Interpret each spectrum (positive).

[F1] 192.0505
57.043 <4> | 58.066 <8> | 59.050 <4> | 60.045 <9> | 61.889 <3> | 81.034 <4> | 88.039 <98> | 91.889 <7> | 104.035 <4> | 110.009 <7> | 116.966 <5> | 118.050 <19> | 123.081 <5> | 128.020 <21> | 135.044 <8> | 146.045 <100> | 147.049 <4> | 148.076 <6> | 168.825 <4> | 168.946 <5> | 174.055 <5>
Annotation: Likely Nitrilotriacetic acid, O=C(O)CN(CC(=O)O)CC(=O)O (C6H9NO6, [M+H]+). Class: Carboxylic acids and derivatives. RT 2.5 min.
Candidates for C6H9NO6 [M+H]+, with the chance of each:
Nitrilotriacetic acid, O=C(O)CN(CC(=O)O)CC(=O)O 0.85
something else 0.15
Annotated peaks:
58.066 C3H8N+
60.045 C2H6NO+
88.039 C3H6NO2+
110.009 CH4NO5+ loss of C5H6O
118.050 C4H8NO3+ loss of C2H2O3
128.020 CH6NO6+ loss of C5H4
146.045 C5H8NO4+ loss of CH2O2

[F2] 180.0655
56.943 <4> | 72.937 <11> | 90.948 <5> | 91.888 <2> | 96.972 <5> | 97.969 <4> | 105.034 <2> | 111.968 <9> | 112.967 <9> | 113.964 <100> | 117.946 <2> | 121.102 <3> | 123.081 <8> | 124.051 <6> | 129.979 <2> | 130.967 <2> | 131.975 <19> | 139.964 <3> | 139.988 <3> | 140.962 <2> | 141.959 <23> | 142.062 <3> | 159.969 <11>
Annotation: Likely inorganic or metal-containing ion. RT 2.5 min.

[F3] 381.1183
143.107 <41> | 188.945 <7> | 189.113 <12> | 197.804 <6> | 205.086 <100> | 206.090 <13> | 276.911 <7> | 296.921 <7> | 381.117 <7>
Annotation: Best ion formula, uncertain: C18H21O9+. RT 2.7 min.
Annotated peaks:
143.107 C8H15O2+
205.086 C12H13O3+
381.117 C18H21O9+ precursor

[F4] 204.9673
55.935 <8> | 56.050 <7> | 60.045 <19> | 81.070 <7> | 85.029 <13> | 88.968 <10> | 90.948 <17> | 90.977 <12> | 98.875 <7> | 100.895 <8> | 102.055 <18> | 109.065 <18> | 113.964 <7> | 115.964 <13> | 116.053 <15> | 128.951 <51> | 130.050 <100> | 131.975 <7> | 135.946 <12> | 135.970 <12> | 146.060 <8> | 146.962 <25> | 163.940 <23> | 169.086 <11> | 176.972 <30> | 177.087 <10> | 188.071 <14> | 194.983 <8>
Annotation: Probably not a sample metabolite as such: iron adduct ion, FeC4H7NO5+. RT 3.5 min.

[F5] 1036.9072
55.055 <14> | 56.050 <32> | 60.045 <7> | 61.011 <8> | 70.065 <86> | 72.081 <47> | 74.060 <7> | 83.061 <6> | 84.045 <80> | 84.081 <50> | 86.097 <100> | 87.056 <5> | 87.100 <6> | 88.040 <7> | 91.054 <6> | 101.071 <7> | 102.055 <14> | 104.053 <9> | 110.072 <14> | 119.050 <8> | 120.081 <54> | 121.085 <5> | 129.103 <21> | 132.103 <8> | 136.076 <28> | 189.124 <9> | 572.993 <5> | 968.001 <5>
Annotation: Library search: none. No confident formula. Small ions: 136.076 C8H10NO+, 132.103 C6H14NO2+, 129.103 C6H13N2O+, 120.081 C8H10N+, 110.072 C5H8N3+, 102.055 C4H8NO2+, 101.071 C4H9N2O+, 91.054 C7H7+, 88.040 C3H6NO2+, 87.056 C3H7N2O+, 86.097 C5H12N+, 84.081 C5H10N+, 84.045 C4H6NO+, 83.061 C4H7N2+, 74.060 C3H8NO+, 72.081 C4H10N+, 70.065 C4H8N+, 60.045 C2H6NO+, 56.050 C3H6N+, 55.055 C4H7+. RT 3.7 min.

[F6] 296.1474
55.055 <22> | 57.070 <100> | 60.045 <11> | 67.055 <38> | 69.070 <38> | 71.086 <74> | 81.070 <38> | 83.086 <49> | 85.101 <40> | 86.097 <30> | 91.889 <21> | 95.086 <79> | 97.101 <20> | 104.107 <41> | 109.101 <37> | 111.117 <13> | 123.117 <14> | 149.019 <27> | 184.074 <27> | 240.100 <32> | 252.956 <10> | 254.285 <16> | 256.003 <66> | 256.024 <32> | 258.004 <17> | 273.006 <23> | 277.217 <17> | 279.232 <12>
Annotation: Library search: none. No confident formula. Small ions: 123.117 C9H15+, 111.117 C8H15+, 109.101 C8H13+, 104.107 C5H14NO+, 97.101 C7H13+, 95.086 C7H11+, 86.097 C5H12N+, 85.101 C6H13+, 83.086 C6H11+, 81.070 C6H9+, 71.086 C5H11+, 69.070 C5H9+, 67.055 C5H7+, 60.045 C2H6NO+, 57.070 C4H9+, 55.055 C4H7+. RT 5.2 min.

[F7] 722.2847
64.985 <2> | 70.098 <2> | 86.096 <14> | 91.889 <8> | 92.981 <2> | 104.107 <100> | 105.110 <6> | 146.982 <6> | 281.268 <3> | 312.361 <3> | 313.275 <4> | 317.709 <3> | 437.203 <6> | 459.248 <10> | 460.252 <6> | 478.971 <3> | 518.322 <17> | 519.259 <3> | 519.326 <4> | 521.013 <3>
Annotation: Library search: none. No confident formula. Small ions: 104.107 C5H14NO+, 86.096 C5H12N+. RT 5.2 min.

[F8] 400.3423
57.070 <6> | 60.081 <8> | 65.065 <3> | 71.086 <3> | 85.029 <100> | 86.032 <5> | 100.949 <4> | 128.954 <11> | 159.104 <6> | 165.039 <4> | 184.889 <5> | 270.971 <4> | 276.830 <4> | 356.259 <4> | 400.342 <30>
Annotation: Composition C23H46NO4+; not identified further. Class: Fatty Acyls. This scan alone may not settle the call. RT 5.6 min.
Annotated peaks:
57.070 C4H9+
60.081 C3H10N+
85.029 C4H5O2+
400.342 C23H46NO4+ precursor

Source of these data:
Organism: Homo sapiens
Acquired on: Q Exactive
Study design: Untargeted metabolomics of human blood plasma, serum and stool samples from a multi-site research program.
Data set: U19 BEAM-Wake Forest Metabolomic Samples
Tags: Serum, Plasma, Fecal
